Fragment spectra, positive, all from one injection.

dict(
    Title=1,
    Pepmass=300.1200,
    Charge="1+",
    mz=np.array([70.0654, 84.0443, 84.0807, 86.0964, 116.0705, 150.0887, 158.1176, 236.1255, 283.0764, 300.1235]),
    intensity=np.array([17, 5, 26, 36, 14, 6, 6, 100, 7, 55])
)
Small ions: 158.1176 C8H16NO2+, 116.0705 C5H10NO2+, 86.0964 C5H12N+, 84.0807 C5H10N+, 70.0654 C4H8N+. Often a marker: 86.0964 (leucine or isoleucine immonium), 84.0807 (lysine or pipecolate immonium), 70.0654 (proline immonium); isomers are possible. Formula candidates: C10H23NO7P+, score 0.33; C15H19NNaO4+, score 0.14. RT = 1.8 min

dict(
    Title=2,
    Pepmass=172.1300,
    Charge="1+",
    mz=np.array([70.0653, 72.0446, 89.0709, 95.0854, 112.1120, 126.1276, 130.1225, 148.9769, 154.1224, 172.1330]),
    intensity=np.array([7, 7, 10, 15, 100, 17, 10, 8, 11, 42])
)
Ion C9H18NO2+, likely [M+H]+ of C9H17NO2; structure open. RT = 1.7 min.
Annotated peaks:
- 172.1330: precursor
- 154.1224: C9H16NO+ loss of H2O
- 130.1225: C7H16NO+ loss of C2H2O
- 126.1276: C8H16N+ loss of CH2O2
- 112.1120: C7H14N+ loss of C2H4O2
- 95.0854: C7H11+ loss of C2H7NO2
- 72.0446: C3H6NO+
- 70.0653: C4H8N+

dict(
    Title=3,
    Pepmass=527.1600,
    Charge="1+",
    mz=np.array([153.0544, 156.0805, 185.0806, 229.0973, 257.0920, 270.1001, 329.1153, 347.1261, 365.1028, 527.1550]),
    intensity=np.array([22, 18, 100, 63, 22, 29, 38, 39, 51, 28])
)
Small ions: 156.0805 C11H10N+, 153.0544 C8H9O3+. RT = 1.8 min

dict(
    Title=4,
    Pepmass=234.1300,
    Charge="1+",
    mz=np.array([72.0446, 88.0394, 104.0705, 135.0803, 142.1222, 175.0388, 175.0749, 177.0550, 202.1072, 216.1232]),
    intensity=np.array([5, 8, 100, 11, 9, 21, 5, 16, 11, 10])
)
No confident match or formula. RT = 1.7 min

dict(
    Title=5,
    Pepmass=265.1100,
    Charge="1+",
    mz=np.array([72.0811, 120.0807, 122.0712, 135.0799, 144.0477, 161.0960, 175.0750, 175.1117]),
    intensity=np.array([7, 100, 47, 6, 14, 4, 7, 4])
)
[M]+ of C12H17N4OS, probably Thiamine, Cc1ncc(C[n+]2csc(CCO)c2C)c(N)n1. Class: Diazines. RT = 1.5 min.
Annotated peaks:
- 144.0477: C6H10NOS+
- 135.0799: C9H11O+
- 122.0712: C6H8N3+ (*Cc1cnc(C)nc1N)
- 120.0807: C8H10N+
- 72.0811: C4H10N+
Structure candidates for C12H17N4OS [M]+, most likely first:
- Thiamine, Cc1ncc(C[n+]2csc(CCO)c2C)c(N)n1 (0.79)
- something else (0.21)

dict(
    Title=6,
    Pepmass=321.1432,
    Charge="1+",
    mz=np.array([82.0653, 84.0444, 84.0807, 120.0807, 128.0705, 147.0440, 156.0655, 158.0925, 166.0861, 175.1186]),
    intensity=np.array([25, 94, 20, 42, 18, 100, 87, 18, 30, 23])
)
Small ions: 158.0925 C6H12N3O2+, 156.0655 C7H10NO3+, 128.0705 C6H10NO2+, 120.0807 C8H10N+, 84.0807 C5H10N+, 84.0444 C4H6NO+, 82.0653 C5H8N+. Often a marker: 120.0807 (phenylalanine immonium), 84.0807 (lysine or pipecolate immonium), 84.0444 (glutamate or glutamine fragment); isomers are possible. Formula candidates: C16H21N2O5+, score 0.12. RT = 1.5 min

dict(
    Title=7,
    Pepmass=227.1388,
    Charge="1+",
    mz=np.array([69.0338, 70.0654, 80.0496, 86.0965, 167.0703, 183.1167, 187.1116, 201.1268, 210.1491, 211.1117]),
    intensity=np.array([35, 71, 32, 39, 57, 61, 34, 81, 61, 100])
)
Tentative composition C11H19N2O3+. The call may need more than this one scan. Some main peaks are unassigned, so the spectrum may be mixed. RT = 1.7 min

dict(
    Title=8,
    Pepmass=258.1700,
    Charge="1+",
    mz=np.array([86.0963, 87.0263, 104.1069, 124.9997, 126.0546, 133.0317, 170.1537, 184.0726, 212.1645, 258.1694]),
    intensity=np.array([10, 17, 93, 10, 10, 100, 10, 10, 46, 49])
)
Tentative composition C13H24NO4+. Class: Carboxylic acids and derivatives. RT = 1.7 min.
Annotated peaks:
- 258.1694: precursor
- 212.1645: C12H22NO2+ loss of CH2O2
- 170.1537: C10H20NO+ loss of C3H4O3
- 126.0546: C6H8NO2+
- 104.1069: C5H14NO+
- 86.0963: C5H12N+

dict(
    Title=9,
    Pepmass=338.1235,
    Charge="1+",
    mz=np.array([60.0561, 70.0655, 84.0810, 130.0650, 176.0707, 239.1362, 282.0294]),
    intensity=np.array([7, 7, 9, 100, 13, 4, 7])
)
Tentatively 1-DL-(Indole-3-acetyl)-myo-inositol, O=C(Cc1c[nH]c2ccccc12)OC1C(O)C(O)C(O)C(O)C1O or a related isomer (C16H19NO7, [M+H]+). RT = 1.8 min.
Annotated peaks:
- 176.0707: C10H10NO2+
- 130.0650: C9H8N+
- 84.0810: C5H10N+
- 70.0655: C4H8N+
Structure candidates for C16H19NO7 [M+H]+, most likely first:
- 1-DL-(Indole-3-acetyl)-myo-inositol, O=C(Cc1c[nH]c2ccccc12)OC1C(O)C(O)C(O)C(O)C1O (0.26)
- Iaa-glucose, O=C(Cc1c[nH]c2ccccc12)OC1OC(CO)C(O)C(O)C1O (0.15)
- something else (0.59)

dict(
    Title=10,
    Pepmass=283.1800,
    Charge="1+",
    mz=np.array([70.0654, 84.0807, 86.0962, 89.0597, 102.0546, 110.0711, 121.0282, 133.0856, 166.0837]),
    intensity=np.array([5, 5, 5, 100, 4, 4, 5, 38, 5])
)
Small ions: 133.0856 C6H13O3+, 89.0597 C4H9O2+, 86.0962 C5H12N+. Often a marker: 133.0856 (polyethylene glycol unit), 89.0597 (polyethylene glycol unit); isomers are possible. RT = 1.7 min

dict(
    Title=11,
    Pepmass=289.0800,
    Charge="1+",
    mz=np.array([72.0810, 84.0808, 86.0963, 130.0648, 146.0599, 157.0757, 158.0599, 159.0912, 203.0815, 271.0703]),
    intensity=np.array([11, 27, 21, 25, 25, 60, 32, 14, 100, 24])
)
Tentative composition C14H13N2O5+. RT = 1.8 min.
Annotated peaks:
- 271.0703: C14H11N2O4+ loss of H2O
- 203.0815: C11H11N2O2+ loss of C3H2O3
- 159.0912: C10H11N2+
- 158.0599: C10H8NO+
- 157.0757: C10H9N2+
- 146.0599: C9H8NO+
- 130.0648: C9H8N+

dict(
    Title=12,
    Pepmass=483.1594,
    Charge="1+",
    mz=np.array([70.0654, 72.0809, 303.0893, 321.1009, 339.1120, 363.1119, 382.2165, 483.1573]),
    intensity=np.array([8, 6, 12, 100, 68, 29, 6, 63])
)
Small ions: 72.0809 C4H10N+, 70.0654 C4H8N+. RT = 1.6 min

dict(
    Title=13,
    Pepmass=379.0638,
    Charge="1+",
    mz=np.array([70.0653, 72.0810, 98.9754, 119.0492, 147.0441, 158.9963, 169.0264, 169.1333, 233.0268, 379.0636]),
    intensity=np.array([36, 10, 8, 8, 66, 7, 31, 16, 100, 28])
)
Small ions: 169.1333 C9H17N2O+, 72.0810 C4H10N+, 70.0653 C4H8N+. Often a marker: 70.0653 (proline immonium); isomers are possible. RT = 1.6 min

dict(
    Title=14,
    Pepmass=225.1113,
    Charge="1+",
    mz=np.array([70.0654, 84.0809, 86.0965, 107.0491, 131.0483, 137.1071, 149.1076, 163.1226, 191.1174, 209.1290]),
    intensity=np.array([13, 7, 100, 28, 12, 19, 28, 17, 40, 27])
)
Small ions: 149.1076 C9H13N2+, 107.0491 C7H7O+, 86.0965 C5H12N+, 84.0809 C5H10N+, 70.0654 C4H8N+. Often a marker: 86.0965 (leucine or isoleucine immonium); isomers are possible. RT = 1.6 min

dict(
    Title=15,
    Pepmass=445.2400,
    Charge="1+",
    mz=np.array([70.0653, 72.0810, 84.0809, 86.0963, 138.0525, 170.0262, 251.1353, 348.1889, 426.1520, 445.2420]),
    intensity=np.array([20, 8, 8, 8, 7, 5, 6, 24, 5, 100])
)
Tentative composition C21H34N4NaO5+. RT = 1.9 min.
Annotated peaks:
- 445.2420: precursor
- 348.1889: C16H27N3NaO4+ loss of C5H7NO
- 251.1353: C8H19N4O5+
- 138.0525: C5H9NNaO2+
- 86.0963: C5H12N+
- 84.0809: C5H10N+
- 72.0810: C4H10N+
- 70.0653: C4H8N+

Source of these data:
Source given for the study: C57BL/6N
Instrument: Q Exactive
Preparation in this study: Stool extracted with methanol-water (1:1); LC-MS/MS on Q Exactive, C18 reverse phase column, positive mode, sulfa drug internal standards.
Run details: extract: methanol-water (1:1); latitude and longitude as deposited: 42.06 N, 87.67 W; material: control food; time: necropsy; method: C18 reverse phase, positive mode, Q Exactive
Study: ONR Primary - Stool
